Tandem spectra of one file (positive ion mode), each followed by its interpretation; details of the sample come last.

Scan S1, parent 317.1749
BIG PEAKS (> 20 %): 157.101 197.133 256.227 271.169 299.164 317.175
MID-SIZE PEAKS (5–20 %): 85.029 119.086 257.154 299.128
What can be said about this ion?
Likely formula C19H24O4 ([M+H]+, ion C19H25O4+). Confidence 0.74. Elutes at 8.1 min.
Peak assignments: m/z 317.175 C19H25O4+ (precursor); m/z 299.164 C19H23O3+ (loss of H2O); m/z 271.169 C18H23O2+ (loss of CH2O2); m/z 257.154 C17H21O2+ (loss of C2H4O2); m/z 197.133 C15H17+ (loss of C4H8O4); m/z 157.101 C12H13+ (loss of C7H12O4); m/z 119.086 C9H11+ (loss of C10H14O4); m/z 85.029 C4H5O2+

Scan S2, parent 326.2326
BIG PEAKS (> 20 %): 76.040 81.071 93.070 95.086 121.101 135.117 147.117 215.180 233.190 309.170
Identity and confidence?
The ion is C18H32NO4+. Class: Carboxylic acids and derivatives. Confidence 0.99. Elutes at 8.6 min.
Peak assignments: m/z 233.190 C16H25O+ (loss of C2H7NO3); m/z 215.180 C16H23+ (loss of C2H9NO4); m/z 147.117 C11H15+ (loss of C7H17NO4); m/z 135.117 C10H15+ (loss of C8H17NO4); m/z 121.101 C9H13+; m/z 95.086 C7H11+; m/z 93.070 C7H9+; m/z 81.071 C6H9+; m/z 76.040 C2H6NO2+

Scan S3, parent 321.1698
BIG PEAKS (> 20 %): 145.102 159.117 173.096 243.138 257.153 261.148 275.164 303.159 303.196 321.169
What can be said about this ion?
Likely formula C18H24O5 ([M+H]+, ion C18H25O5+). Confidence 0.89. Elutes at 8.4 min.
Peak assignments: m/z 321.169 C18H25O5+ (precursor); m/z 303.159 C18H23O4+ (loss of H2O); m/z 275.164 C17H23O3+ (loss of CH2O2); m/z 261.148 C16H21O3+ (loss of C2H4O2); m/z 257.153 C17H21O2+ (loss of CH2O2 + H2O); m/z 243.138 C16H19O2+ (loss of C2H6O3); m/z 173.096 C12H13O+ (loss of C6H12O4); m/z 159.117 C12H15+ (loss of C6H10O5)

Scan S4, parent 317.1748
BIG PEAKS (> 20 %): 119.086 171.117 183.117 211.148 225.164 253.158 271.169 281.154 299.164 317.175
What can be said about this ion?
Likely formula C19H24O4 ([M+H]+, ion C19H25O4+). Confidence 0.74. Elutes at 8.2 min.
Peak assignments: m/z 317.175 C19H25O4+ (precursor); m/z 299.164 C19H23O3+ (loss of H2O); m/z 281.154 C19H21O2+ (loss of 2 H2O); m/z 271.169 C18H23O2+ (loss of CH2O2); m/z 225.164 C17H21+ (loss of C2H4O4); m/z 211.148 C16H19+ (loss of C3H6O4); m/z 183.117 C14H15+ (loss of C5H10O4); m/z 171.117 C13H15+ (loss of C6H10O4); m/z 119.086 C9H11+ (loss of C10H14O4)

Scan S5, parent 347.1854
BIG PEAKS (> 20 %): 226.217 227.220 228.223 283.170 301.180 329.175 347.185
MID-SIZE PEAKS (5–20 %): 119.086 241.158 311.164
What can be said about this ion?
The ion is C20H27O5+. Confidence 1.00. Elutes at 8.3 min.
Peak assignments: m/z 347.185 C20H27O5+ (precursor); m/z 329.175 C20H25O4+ (loss of H2O); m/z 311.164 C20H23O3+ (loss of 2 H2O); m/z 301.180 C19H25O3+ (loss of CH2O2); m/z 283.170 C19H23O2+ (loss of CH2O2 + H2O); m/z 119.086 C9H11+

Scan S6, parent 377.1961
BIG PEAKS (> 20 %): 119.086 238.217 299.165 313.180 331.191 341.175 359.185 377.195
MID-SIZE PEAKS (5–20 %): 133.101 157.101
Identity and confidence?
Likely formula C21H28O6 ([M+H]+, ion C21H29O6+). Class: Prenol lipids. Confidence 0.88. Elutes at 8.1 min.
Peak assignments: m/z 377.195 C21H29O6+ (precursor); m/z 359.185 C21H27O5+ (loss of H2O); m/z 341.175 C21H25O4+ (loss of 2 H2O); m/z 331.191 C20H27O4+ (loss of CH2O2); m/z 313.180 C20H25O3+ (loss of CH2O2 + H2O); m/z 299.165 C19H23O3+ (loss of C2H6O3); m/z 157.101 C12H13+; m/z 133.101 C10H13+; m/z 119.086 C9H11+

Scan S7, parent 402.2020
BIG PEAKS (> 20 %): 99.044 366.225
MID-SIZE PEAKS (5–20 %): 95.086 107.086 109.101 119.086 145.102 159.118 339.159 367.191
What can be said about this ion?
Precursor loses HCl to 366.225. By mass alone: 159.118 C12H15+, 119.086 C9H11+, 109.101 C8H13+, 107.086 C8H11+, 99.044 C5H7O2+, 95.086 C7H11+. No confident formula. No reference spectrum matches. Elutes at 8.0 min.

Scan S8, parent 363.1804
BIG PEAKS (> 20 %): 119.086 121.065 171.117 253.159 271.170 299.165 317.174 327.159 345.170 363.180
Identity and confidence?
Likely formula C20H26O6 ([M+H]+, ion C20H27O6+). Confidence 0.92. Elutes at 8.2 min.
Peak assignments: m/z 363.180 C20H27O6+ (precursor); m/z 345.170 C20H25O5+ (loss of H2O); m/z 327.159 C20H23O4+ (loss of 2 H2O); m/z 299.165 C19H23O3+ (loss of CH2O2 + H2O); m/z 271.170 C18H23O2+ (loss of C2H4O4); m/z 253.159 C18H21O+ (loss of C2H6O5); m/z 171.117 C13H15+ (loss of C7H12O6); m/z 121.065 C8H9O+; m/z 119.086 C9H11+

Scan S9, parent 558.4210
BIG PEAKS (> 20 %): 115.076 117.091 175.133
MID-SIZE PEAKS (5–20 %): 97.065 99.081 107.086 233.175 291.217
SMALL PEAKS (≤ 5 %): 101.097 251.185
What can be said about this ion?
[M+NH4]+ of C27H56O10; best candidate, uncertain: PPG (9), CC(O)COC(C)COC(C)COC(C)COC(C)COC(C)COC(C)COC(C)COC(C)CO. Class: Organooxygen compounds. Confidence 0.66. Elutes at 8.6 min.
Chance of each structure for C27H56O10 [M+NH4]+: PPG (9), CC(O)COC(C)COC(C)COC(C)COC(C)COC(C)COC(C)COC(C)COC(C)CO 0.66; other 0.34
Peak assignments: m/z 291.217 C15H31O5+; m/z 251.185 C12H27O5+; m/z 233.175 C12H25O4+; m/z 175.133 C9H19O3+; m/z 117.091 C6H13O2+; m/z 115.076 C6H11O2+; m/z 107.086 C8H11+; m/z 101.097 C6H13O+; m/z 99.081 C6H11O+; m/z 97.065 C6H9O+

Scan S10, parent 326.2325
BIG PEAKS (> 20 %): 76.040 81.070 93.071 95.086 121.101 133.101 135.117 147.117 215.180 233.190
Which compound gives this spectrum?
Tentatively the lipid FA 16:2;O amide of glycine (C18H31NO4, [M+H]+). Confidence 0.69. Elutes at 8.5 min.
Peak assignments: m/z 233.190 C16H25O+ (loss of C2H7NO3); m/z 215.180 C16H23+ (loss of C2H9NO4); m/z 147.117 C11H15+ (loss of C7H17NO4); m/z 135.117 C10H15+ (loss of C8H17NO4); m/z 133.101 C10H13+ (loss of C8H19NO4); m/z 121.101 C9H13+; m/z 95.086 C7H11+; m/z 93.071 C7H9+; m/z 81.070 C6H9+; m/z 76.040 C2H6NO2+

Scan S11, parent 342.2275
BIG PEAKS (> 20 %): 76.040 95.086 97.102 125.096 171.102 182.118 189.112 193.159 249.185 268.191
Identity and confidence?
Tentatively the lipid FA 16:2;O2 amide of glycine (C18H31NO5, [M+H]+). Confidence 0.55. Elutes at 8.2 min.
Peak assignments: m/z 268.191 C15H26NO3+ (loss of C3H6O2); m/z 249.185 C16H25O2+ (loss of C2H7NO3); m/z 193.159 C13H21O+ (loss of C5H11NO4); m/z 189.112 C9H17O4+ (loss of C9H15NO); m/z 182.118 C10H16NO2+ (loss of C8H16O3); m/z 171.102 C9H15O3+ (loss of C9H17NO2); m/z 125.096 C8H13O+; m/z 97.102 C7H13+; m/z 95.086 C7H11+; m/z 76.040 C2H6NO2+

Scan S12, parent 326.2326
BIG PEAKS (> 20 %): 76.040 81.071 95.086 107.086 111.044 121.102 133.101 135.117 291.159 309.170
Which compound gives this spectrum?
Tentatively the lipid FA 16:2;O amide of glycine (C18H31NO4, [M+H]+). Confidence 0.58. Elutes at 8.3 min.
Peak assignments: m/z 135.117 C10H15+ (loss of C8H17NO4); m/z 133.101 C10H13+ (loss of C8H19NO4); m/z 121.102 C9H13+; m/z 111.044 C6H7O2+; m/z 107.086 C8H11+; m/z 95.086 C7H11+; m/z 81.071 C6H9+; m/z 76.040 C2H6NO2+

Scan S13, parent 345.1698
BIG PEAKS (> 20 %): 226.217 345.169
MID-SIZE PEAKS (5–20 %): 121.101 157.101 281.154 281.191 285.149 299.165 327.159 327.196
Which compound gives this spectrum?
The ion is C20H25O5+. Some main peaks are unassigned, so the spectrum may be mixed. Elutes at 8.5 min.

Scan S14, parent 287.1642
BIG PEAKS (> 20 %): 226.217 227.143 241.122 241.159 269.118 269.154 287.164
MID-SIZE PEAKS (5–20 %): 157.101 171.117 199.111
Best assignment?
The ion is C18H23O3+. Confidence 1.00. Elutes at 8.4 min.
Peak assignments: m/z 287.164 C18H23O3+ (precursor); m/z 269.154 C18H21O2+ (loss of H2O); m/z 241.159 C17H21O+ (loss of CH2O2); m/z 241.122 C16H17O2+ (loss of C2H6O); m/z 227.143 C16H19O+ (loss of C2H4O2); m/z 171.117 C13H15+ (loss of C5H8O3); m/z 157.101 C12H13+ (loss of C6H10O3)

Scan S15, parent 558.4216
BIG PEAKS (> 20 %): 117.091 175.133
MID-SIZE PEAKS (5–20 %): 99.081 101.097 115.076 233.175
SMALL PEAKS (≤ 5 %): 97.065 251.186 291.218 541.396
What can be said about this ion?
[M+NH4]+ of C27H56O10; best candidate, uncertain: PPG (9), CC(O)COC(C)COC(C)COC(C)COC(C)COC(C)COC(C)COC(C)COC(C)CO. Class: Organooxygen compounds. Confidence 0.67. Elutes at 8.5 min.
Chance of each structure for C27H56O10 [M+NH4]+: PPG (9), CC(O)COC(C)COC(C)COC(C)COC(C)COC(C)COC(C)COC(C)COC(C)CO 0.67; other 0.33
Peak assignments: m/z 541.396 C27H57O10+ (loss of NH3); m/z 291.218 C15H31O5+; m/z 233.175 C12H25O4+; m/z 175.133 C9H19O3+; m/z 117.091 C6H13O2+; m/z 115.076 C6H11O2+; m/z 101.097 C6H13O+; m/z 99.081 C6H11O+

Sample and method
Source given for the study: environmental samples
Instrument: Q Exactive
Preparation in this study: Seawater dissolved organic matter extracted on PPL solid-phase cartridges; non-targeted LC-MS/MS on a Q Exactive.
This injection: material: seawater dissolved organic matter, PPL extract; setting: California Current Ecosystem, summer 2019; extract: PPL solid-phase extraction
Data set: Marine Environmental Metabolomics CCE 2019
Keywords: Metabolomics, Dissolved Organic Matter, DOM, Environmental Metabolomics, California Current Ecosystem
